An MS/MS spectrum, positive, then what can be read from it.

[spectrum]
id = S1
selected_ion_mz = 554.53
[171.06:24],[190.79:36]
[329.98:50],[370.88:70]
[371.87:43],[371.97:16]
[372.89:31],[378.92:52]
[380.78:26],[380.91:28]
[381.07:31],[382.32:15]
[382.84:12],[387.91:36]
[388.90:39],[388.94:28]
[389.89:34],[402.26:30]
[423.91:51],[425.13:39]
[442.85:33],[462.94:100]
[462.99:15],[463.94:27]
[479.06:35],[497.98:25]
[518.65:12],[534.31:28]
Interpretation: Likely inorganic or metal-containing ion. (p = 0.65). tR 159 s.

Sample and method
Species: Homo sapiens
Mass spectrometer: maXis
Preparation in this study: UPLC separation with high-resolution qTOF MS on a Bruker maXis.
This injection: method: UPLC, Bruker maXis; clinical group: cystic fibrosis; material: sputum
Dataset: UPLC May 2014 CF Sputum
